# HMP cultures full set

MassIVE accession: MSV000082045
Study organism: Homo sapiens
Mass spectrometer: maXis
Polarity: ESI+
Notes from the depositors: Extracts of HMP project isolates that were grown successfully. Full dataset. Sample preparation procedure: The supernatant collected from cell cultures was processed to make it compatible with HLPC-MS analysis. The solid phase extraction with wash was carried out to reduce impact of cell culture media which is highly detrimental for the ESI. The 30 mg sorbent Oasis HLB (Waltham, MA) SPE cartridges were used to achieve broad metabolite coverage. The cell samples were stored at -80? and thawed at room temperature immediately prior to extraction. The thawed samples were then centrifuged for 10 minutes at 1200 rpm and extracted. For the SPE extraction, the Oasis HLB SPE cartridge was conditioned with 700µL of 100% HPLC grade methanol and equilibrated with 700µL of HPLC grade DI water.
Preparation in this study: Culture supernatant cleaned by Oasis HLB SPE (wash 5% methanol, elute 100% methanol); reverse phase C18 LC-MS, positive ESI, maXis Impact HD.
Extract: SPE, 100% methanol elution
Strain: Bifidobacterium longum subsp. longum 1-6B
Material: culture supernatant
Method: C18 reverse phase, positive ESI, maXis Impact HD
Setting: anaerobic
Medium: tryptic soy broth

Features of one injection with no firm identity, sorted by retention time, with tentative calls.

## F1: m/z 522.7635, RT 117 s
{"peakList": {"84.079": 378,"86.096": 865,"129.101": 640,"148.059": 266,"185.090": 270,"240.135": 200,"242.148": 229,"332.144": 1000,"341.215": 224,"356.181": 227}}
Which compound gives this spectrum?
By mass alone: 86.096 C5H12N+. Commonly read as 86.096 (leucine or isoleucine immonium), though other structures fit.

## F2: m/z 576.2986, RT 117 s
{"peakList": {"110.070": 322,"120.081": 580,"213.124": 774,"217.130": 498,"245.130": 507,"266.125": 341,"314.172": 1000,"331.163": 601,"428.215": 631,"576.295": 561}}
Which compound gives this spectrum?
Best ion formula, uncertain: C28H42N5O8+. This scan alone may not settle the call. (p = 0.55).
Annotated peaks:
- m/z 576.295 C28H42N5O8+ precursor
- m/z 331.163 C18H23N2O4+
- m/z 245.130 C14H17N2O2+
- m/z 213.124 C10H17N2O3+
- m/z 120.081 C8H10N+
- m/z 110.070 C5H8N3+

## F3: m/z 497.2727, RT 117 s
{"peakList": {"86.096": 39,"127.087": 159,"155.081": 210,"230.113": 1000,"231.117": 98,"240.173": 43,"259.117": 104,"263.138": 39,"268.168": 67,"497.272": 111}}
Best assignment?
Tentatively CCC(C)C(NC(=O)C1CCCN1C(=O)CN)C(=O)N1CCCC1C(=O)NC(CC(N)=O)C(=O)O or a related isomer (C22H36N6O7, [M+H]+). Class: Polypeptides. (p = 0.52).
Structure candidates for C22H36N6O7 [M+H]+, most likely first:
- 0.30 CCC(C)C(NC(=O)C1CCCN1C(=O)CN)C(=O)N1CCCC1C(=O)NC(CC(N)=O)C(=O)O
- 0.10 CC(C)CC(NC(=O)C1CCCN1C(=O)CN)C(=O)N1CCCC1C(=O)NC(CC(N)=O)C(=O)O (in silico)
- 0.60 something else
Annotated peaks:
- m/z 497.272 C22H37N6O7+ precursor
- m/z 268.168 C18H22NO+
- m/z 240.173 C17H22N+
- m/z 230.113 C9H16N3O4+
- m/z 155.081 C7H11N2O2+
- m/z 127.087 C6H11N2O+

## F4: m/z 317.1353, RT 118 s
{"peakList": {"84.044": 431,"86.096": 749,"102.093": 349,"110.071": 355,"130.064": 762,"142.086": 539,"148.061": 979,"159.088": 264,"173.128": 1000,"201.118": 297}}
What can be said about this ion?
C13H21N2O7+; most likely C13H20N2O7 as [M+H]+. No structure assigned. This scan alone may not settle the call. (p = 0.77).
Annotated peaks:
- m/z 173.128 C8H17N2O2+
- m/z 148.061 C8H8N2O+•
- m/z 142.086 C7H12NO2+
- m/z 86.096 C5H12N+
- m/z 84.044 C4H6NO+

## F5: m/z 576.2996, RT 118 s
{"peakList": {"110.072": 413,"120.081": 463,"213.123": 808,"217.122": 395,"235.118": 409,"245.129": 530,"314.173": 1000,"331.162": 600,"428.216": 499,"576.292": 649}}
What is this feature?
By mass alone: 120.081 C8H10N+. Commonly read as 120.081 (phenylalanine immonium), though other structures fit.

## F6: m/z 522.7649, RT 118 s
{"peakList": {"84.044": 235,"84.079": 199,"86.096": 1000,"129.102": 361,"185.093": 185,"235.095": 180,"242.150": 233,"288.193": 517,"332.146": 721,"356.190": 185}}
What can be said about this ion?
By mass alone: 86.096 C5H12N+, 84.044 C4H6NO+. Commonly read as 86.096 (leucine or isoleucine immonium), 84.044 (glutamate or glutamine fragment), though other structures fit.

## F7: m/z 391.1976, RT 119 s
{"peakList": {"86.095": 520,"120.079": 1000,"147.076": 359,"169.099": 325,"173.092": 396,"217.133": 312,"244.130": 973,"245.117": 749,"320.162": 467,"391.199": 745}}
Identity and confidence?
Best ion formula, uncertain: C22H28N2NaO3+. This scan alone may not settle the call. (p = 0.54).
Annotated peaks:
- m/z 391.199 C22H28N2NaO3+ precursor
- m/z 245.117 C15H17O3+
- m/z 244.130 C13H19NNaO2+
- m/z 217.133 C13H17N2O+
- m/z 147.076 C5H11N2O3+
- m/z 120.079 C8H10N+
- m/z 86.095 C5H12N+

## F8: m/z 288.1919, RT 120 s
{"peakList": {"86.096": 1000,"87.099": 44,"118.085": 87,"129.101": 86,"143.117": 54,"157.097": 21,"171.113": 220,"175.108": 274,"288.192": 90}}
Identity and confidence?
Tentatively Ile-Gly-Val, CCC(C)C(N)C(=O)NCC(=O)NC(C(=O)O)C(C)C or a related isomer (C13H25N3O4, [M+H]+). Class: Polypeptides. (p = 0.56).
Structure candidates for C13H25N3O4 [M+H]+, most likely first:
- 0.56 Ile-Gly-Val, CCC(C)C(N)C(=O)NCC(=O)NC(C(=O)O)C(C)C
- 0.06 Leu-Gly-Val, CC(C)CC(N)C(=O)NCC(=O)NC(C(=O)O)C(C)C
- 0.38 something else
Annotated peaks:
- m/z 288.192 C13H26N3O4+ precursor
- m/z 175.108 C7H15N2O3+
- m/z 171.113 C8H15N2O2+
- m/z 143.117 C7H15N2O+
- m/z 129.101 C6H13N2O+
- m/z 118.085 C5H12NO2+
- m/z 86.096 C5H12N+
